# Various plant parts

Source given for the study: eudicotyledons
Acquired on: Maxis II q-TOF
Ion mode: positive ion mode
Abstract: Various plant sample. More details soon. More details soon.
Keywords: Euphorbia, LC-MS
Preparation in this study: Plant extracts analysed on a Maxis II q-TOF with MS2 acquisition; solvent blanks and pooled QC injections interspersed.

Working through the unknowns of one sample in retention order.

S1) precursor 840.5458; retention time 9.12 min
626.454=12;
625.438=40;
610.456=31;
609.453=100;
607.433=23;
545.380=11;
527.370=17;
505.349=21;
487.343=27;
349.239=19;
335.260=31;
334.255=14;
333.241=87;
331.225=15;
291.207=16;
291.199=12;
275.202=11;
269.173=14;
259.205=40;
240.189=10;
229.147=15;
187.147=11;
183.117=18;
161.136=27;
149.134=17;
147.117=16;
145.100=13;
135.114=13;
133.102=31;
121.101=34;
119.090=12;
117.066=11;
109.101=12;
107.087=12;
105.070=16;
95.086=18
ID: Small ions: 147.117 C11H15+, 145.100 C11H13+, 109.101 C8H13+, 105.070 C8H9+, 95.086 C7H11+. No formula scored well. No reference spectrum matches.

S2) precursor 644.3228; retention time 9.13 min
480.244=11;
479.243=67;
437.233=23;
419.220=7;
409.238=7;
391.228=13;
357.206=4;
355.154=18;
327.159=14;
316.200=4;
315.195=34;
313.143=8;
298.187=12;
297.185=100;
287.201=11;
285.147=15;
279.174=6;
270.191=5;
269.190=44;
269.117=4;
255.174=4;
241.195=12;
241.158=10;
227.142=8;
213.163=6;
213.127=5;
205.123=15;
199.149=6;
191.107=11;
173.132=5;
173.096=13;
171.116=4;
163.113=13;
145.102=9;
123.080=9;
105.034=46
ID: Best ion formula, uncertain: C38H46NO8+. Confidence 0.80.
Fragment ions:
- m/z 105.034 C7H5O+
- m/z 123.080 C8H11O+
- m/z 171.116 C13H15+
- m/z 173.096 C12H13O+
- m/z 173.132 C13H17+
- m/z 199.149 C15H19+
- m/z 213.127 C15H17O+
- m/z 213.163 C16H21+
- m/z 227.142 C16H19O+
- m/z 241.158 C17H21O+
- m/z 241.195 C18H25+
- m/z 255.174 C18H23O+
- m/z 269.117 C17H17O3+
- m/z 269.190 C19H25O+
- m/z 279.174 C20H23O+
- m/z 285.147 C18H21O3+
- m/z 287.201 C19H27O2+
- m/z 297.185 C20H25O2+
- m/z 313.143 C19H21O4+
- m/z 315.195 C20H27O3+
- m/z 327.159 C20H23O4+
- m/z 355.154 C21H23O5+
- m/z 357.206 C22H29O4+
- m/z 419.220 C27H31O4+
- m/z 437.233 C27H33O5+

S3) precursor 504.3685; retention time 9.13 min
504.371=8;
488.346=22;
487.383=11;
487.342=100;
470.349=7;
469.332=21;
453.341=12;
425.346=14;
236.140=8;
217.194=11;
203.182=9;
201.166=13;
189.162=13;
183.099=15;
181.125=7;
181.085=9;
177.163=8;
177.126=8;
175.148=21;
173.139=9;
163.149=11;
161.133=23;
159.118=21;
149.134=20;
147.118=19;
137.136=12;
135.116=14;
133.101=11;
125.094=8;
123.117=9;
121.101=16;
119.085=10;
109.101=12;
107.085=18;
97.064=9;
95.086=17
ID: Best ion formula, uncertain: C30H50NO5+. Confidence 0.73.
Fragment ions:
- m/z 97.064 C6H9O+
- m/z 107.085 C8H11+
- m/z 109.101 C8H13+
- m/z 119.085 C9H11+
- m/z 123.117 C9H15+
- m/z 135.116 C10H15+
- m/z 161.133 C12H17+
- m/z 175.148 C13H19+
- m/z 177.126 C12H17O+
- m/z 177.163 C13H21+
- m/z 181.085 C10H13O3+
- m/z 189.162 C14H21+
- m/z 217.194 C16H25+
- m/z 453.341 C26H47NO5+•
- m/z 469.332 C30H45O4+ (H2O + NH3 lost)
- m/z 487.342 C30H47O5+ (NH3 lost)
- m/z 504.371 C30H50NO5+ precursor

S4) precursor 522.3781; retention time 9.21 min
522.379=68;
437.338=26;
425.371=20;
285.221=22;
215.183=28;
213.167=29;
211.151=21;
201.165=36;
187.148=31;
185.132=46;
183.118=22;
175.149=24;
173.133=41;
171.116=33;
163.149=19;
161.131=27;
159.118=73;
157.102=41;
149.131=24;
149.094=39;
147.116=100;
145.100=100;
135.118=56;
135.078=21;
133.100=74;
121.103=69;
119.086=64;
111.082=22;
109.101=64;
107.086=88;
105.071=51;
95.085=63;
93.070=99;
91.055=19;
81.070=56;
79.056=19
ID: Best ion formula, uncertain: C30H52NO6+. Confidence 0.80.
Fragment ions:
- m/z 81.070 C6H9+
- m/z 93.070 C7H9+
- m/z 95.085 C7H11+
- m/z 107.086 C8H11+
- m/z 109.101 C8H13+
- m/z 119.086 C9H11+
- m/z 145.100 C11H13+
- m/z 147.116 C11H15+
- m/z 149.131 C11H17+
- m/z 161.131 C12H17+
- m/z 171.116 C13H15+
- m/z 173.133 C13H17+
- m/z 185.132 C14H17+
- m/z 187.148 C14H19+
- m/z 285.221 C20H29O+
- m/z 522.379 C30H52NO6+ precursor

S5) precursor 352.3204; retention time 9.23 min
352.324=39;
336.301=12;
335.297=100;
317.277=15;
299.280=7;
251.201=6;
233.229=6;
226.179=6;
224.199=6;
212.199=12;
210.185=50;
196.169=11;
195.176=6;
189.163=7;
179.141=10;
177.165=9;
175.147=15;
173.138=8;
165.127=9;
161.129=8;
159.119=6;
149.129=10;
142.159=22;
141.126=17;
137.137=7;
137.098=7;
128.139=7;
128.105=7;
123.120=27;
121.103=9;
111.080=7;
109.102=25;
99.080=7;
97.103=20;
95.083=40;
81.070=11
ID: Best ion formula, uncertain: C22H42NO2+.

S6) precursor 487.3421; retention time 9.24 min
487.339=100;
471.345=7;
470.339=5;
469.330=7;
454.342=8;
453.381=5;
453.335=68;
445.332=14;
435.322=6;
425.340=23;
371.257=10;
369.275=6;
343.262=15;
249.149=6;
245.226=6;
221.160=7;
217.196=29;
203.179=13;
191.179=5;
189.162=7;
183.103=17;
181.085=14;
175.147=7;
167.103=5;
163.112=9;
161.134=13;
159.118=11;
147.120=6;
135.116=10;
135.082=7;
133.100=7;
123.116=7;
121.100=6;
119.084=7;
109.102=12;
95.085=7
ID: Best ion formula, uncertain: C30H47O5+. Confidence 0.85.
Fragment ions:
- m/z 95.085 C7H11+
- m/z 123.116 C9H15+
- m/z 135.116 C10H15+
- m/z 163.112 C11H15O+
- m/z 175.147 C13H19+
- m/z 181.085 C10H13O3+
- m/z 191.179 C14H23+
- m/z 203.179 C15H23+
- m/z 217.196 C16H25+
- m/z 245.226 C18H29+
- m/z 249.149 C15H21O3+
- m/z 343.262 C23H35O2+
- m/z 371.257 C24H35O3+
- m/z 425.340 C29H45O2+ (CH2O3 lost)
- m/z 445.332 C28H45O4+ (C2H2O lost)
- m/z 469.330 C30H45O4+ (H2O lost)
- m/z 487.339 C30H47O5+ precursor

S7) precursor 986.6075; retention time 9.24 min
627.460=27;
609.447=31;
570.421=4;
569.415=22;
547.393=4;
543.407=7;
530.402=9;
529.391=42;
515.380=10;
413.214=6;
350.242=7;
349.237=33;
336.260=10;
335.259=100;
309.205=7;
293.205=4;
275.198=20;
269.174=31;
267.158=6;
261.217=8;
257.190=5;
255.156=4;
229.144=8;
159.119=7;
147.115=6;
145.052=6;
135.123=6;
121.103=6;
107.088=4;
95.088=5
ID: Best ion formula, uncertain: C51H88NO17+. Confidence 0.64.
Fragment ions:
- m/z 257.190 C18H25O+
- m/z 267.158 C15H23O4+
- m/z 269.174 C15H25O4+
- m/z 275.198 C18H27O2+
- m/z 309.205 C18H29O4+
- m/z 349.237 C21H33O4+
- m/z 413.214 C21H33O8+
- m/z 569.415 C36H57O5+
- m/z 570.421 C28H60NO10+
- m/z 609.447 C39H61O5+
- m/z 627.460 C39H63O6+

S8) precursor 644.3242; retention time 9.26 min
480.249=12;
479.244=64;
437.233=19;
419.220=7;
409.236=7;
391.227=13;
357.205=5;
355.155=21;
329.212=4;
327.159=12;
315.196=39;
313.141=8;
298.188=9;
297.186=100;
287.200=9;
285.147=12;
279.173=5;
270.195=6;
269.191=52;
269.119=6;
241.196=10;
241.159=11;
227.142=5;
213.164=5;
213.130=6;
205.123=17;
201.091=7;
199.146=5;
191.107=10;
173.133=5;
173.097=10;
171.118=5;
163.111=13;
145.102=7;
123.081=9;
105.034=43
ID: Best ion formula, uncertain: C38H46NO8+. Confidence 0.80.
Fragment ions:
- m/z 105.034 C7H5O+
- m/z 123.081 C8H11O+
- m/z 145.102 C11H13+
- m/z 163.111 C11H15O+
- m/z 191.107 C12H15O2+
- m/z 201.091 C13H13O2+
- m/z 213.164 C16H21+
- m/z 227.142 C16H19O+
- m/z 241.159 C17H21O+
- m/z 269.191 C19H25O+
- m/z 279.173 C20H23O+
- m/z 285.147 C18H21O3+
- m/z 287.200 C19H27O2+
- m/z 297.186 C20H25O2+
- m/z 313.141 C19H21O4+
- m/z 315.196 C20H27O3+
- m/z 327.159 C20H23O4+
- m/z 329.212 C21H29O3+
- m/z 355.155 C24H21NO2+•
- m/z 357.205 C22H29O4+
- m/z 391.227 C26H31O3+
- m/z 409.236 C26H33O4+
- m/z 419.220 C27H31O4+
- m/z 437.233 C27H33O5+

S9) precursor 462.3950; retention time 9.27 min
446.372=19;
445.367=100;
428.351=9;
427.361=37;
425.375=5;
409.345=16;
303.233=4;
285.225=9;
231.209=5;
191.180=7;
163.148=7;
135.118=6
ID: Losses from the precursor: NH3 to 445.367. Small ions: 163.148 C12H19+. Ranked ion formulas (unconfirmed): C26H56NO3S+ 0.09. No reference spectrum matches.

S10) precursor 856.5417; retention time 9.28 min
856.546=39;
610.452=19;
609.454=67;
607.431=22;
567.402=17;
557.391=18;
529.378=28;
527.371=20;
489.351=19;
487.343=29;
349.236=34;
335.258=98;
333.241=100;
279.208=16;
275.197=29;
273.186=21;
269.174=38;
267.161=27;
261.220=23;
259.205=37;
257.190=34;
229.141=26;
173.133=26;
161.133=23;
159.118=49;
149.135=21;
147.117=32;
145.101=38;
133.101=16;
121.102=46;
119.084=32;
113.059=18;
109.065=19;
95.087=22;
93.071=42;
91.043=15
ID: Small ions: 147.117 C11H15+, 145.101 C11H13+, 119.084 C9H11+, 109.065 C7H9O+. No formula scored well. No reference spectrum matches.

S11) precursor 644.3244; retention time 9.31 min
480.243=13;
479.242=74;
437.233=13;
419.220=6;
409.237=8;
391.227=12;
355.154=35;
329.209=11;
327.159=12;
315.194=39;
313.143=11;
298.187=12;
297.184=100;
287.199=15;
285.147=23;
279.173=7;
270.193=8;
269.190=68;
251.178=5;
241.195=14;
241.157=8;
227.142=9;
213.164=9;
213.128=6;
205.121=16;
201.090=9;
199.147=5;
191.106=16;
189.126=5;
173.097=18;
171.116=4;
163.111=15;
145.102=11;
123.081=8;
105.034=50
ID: Likely formula C38H42O8 ([M+NH4]+, ion C38H46NO8+). Confidence 0.80.
Fragment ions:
- m/z 105.034 C7H5O+
- m/z 123.081 C8H11O+
- m/z 163.111 C11H15O+
- m/z 171.116 C13H15+
- m/z 189.126 C13H17O+
- m/z 191.106 C12H15O2+
- m/z 199.147 C15H19+
- m/z 201.090 C13H13O2+
- m/z 205.121 C13H17O2+
- m/z 213.128 C15H17O+
- m/z 213.164 C16H21+
- m/z 227.142 C16H19O+
- m/z 241.157 C17H21O+
- m/z 241.195 C18H25+
- m/z 251.178 C19H23+
- m/z 269.190 C19H25O+
- m/z 279.173 C20H23O+
- m/z 285.147 C18H21O3+
- m/z 287.199 C19H27O2+
- m/z 297.184 C20H25O2+
- m/z 313.143 C19H21O4+
- m/z 315.194 C20H27O3+
- m/z 327.159 C20H23O4+
- m/z 329.209 C21H29O3+
- m/z 355.154 C21H23O5+
- m/z 391.227 C26H31O3+
- m/z 409.237 C26H33O4+
- m/z 419.220 C27H31O4+
- m/z 437.233 C27H33O5+
- m/z 479.242 C29H35O6+

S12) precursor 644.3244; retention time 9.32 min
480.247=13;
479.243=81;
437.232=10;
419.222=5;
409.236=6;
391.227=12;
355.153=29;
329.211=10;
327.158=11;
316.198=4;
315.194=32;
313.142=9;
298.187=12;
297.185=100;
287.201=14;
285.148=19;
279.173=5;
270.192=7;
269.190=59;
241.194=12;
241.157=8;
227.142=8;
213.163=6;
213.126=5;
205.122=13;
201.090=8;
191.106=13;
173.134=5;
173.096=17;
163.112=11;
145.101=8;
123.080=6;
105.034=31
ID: Best ion formula, uncertain: C38H46NO8+. Confidence 0.80.
Fragment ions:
- m/z 105.034 C7H5O+
- m/z 123.080 C8H11O+
- m/z 145.101 C11H13+
- m/z 163.112 C11H15O+
- m/z 173.096 C12H13O+
- m/z 191.106 C12H15O2+
- m/z 201.090 C13H13O2+
- m/z 205.122 C13H17O2+
- m/z 213.126 C15H17O+
- m/z 213.163 C16H21+
- m/z 227.142 C16H19O+
- m/z 241.157 C17H21O+
- m/z 241.194 C18H25+
- m/z 269.190 C19H25O+
- m/z 279.173 C20H23O+
- m/z 285.148 C18H21O3+
- m/z 287.201 C19H27O2+
- m/z 297.185 C20H25O2+
- m/z 313.142 C19H21O4+
- m/z 315.194 C20H27O3+
- m/z 327.158 C20H23O4+
- m/z 329.211 C21H29O3+
- m/z 355.153 C21H23O5+
- m/z 391.227 C26H31O3+
- m/z 409.236 C26H33O4+
- m/z 419.222 C27H31O4+
- m/z 437.232 C27H33O5+

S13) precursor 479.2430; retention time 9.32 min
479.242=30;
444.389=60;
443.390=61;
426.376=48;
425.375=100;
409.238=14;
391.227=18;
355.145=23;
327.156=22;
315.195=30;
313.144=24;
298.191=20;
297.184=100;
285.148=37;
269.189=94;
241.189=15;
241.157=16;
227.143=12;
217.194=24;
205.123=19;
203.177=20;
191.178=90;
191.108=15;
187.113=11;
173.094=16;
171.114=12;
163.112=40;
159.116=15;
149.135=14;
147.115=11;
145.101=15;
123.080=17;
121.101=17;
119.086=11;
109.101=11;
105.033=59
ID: Best ion formula, uncertain: C29H35O6+. Confidence 0.56.
Fragment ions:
- m/z 105.033 C7H5O+
- m/z 109.101 C8H13+
- m/z 119.086 C9H11+
- m/z 123.080 C8H11O+
- m/z 145.101 C11H13+
- m/z 159.116 C12H15+
- m/z 163.112 C11H15O+
- m/z 191.178 C14H23+
- m/z 205.123 C13H17O2+
- m/z 217.194 C16H25+
- m/z 227.143 C16H19O+
- m/z 241.157 C17H21O+
- m/z 269.189 C19H25O+
- m/z 285.148 C18H21O3+
- m/z 297.184 C20H25O2+
- m/z 298.191 C20H26O2+•
- m/z 313.144 C19H21O4+
- m/z 315.195 C20H27O3+
- m/z 327.156 C20H23O4+
- m/z 391.227 C26H31O3+ (C3H4O3 lost)
- m/z 409.238 C26H33O4+ (C3H2O2 lost)
- m/z 479.242 C29H35O6+ precursor
Ranked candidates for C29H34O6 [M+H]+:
- CC(=O)OC1C(C)=CC23C(=O)C(C=C(C)C(OC(=O)c4ccccc4)C12O)C1C(CC3C)C1(C)C 0.38
- something else 0.62

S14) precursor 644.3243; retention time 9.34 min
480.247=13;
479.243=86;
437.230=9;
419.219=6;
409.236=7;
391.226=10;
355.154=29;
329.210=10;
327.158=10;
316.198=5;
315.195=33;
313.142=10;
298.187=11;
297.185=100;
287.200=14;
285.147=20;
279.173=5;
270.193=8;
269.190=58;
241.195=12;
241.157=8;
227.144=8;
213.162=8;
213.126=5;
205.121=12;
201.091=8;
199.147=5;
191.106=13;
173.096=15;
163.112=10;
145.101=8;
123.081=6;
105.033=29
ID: Likely formula C38H42O8 ([M+NH4]+, ion C38H46NO8+). Confidence 0.80.
Fragment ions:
- m/z 105.033 C7H5O+
- m/z 123.081 C8H11O+
- m/z 145.101 C11H13+
- m/z 163.112 C11H15O+
- m/z 173.096 C12H13O+
- m/z 191.106 C12H15O2+
- m/z 199.147 C15H19+
- m/z 201.091 C13H13O2+
- m/z 205.121 C13H17O2+
- m/z 213.126 C15H17O+
- m/z 213.162 C16H21+
- m/z 227.144 C16H19O+
- m/z 241.157 C17H21O+
- m/z 241.195 C18H25+
- m/z 269.190 C19H25O+
- m/z 279.173 C20H23O+
- m/z 285.147 C18H21O3+
- m/z 287.200 C19H27O2+
- m/z 297.185 C20H25O2+
- m/z 313.142 C19H21O4+
- m/z 315.195 C20H27O3+
- m/z 327.158 C20H23O4+
- m/z 329.210 C21H29O3+
- m/z 355.154 C21H23O5+
- m/z 391.226 C26H31O3+
- m/z 409.236 C26H33O4+
- m/z 419.219 C27H31O4+
- m/z 437.230 C27H33O5+
- m/z 479.243 C29H35O6+

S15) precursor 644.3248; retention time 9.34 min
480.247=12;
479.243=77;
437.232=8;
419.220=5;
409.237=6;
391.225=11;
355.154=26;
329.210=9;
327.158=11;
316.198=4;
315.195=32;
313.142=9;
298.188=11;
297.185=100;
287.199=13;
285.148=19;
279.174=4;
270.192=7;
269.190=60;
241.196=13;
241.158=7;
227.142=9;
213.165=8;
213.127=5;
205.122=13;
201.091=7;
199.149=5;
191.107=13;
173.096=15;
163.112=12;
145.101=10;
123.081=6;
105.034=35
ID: Best ion formula, uncertain: C38H46NO8+. Confidence 0.80.
Fragment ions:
- m/z 105.034 C7H5O+
- m/z 123.081 C8H11O+
- m/z 145.101 C11H13+
- m/z 163.112 C11H15O+
- m/z 173.096 C12H13O+
- m/z 191.107 C12H15O2+
- m/z 201.091 C13H13O2+
- m/z 205.122 C13H17O2+
- m/z 213.127 C15H17O+
- m/z 227.142 C16H19O+
- m/z 241.158 C17H21O+
- m/z 269.190 C19H25O+
- m/z 279.174 C20H23O+
- m/z 285.148 C18H21O3+
- m/z 287.199 C19H27O2+
- m/z 297.185 C20H25O2+
- m/z 313.142 C19H21O4+
- m/z 315.195 C20H27O3+
- m/z 327.158 C20H23O4+
- m/z 329.210 C21H29O3+
- m/z 355.154 C21H23O5+
- m/z 391.225 C26H31O3+
- m/z 409.237 C26H33O4+
- m/z 419.220 C27H31O4+
- m/z 437.232 C27H33O5+
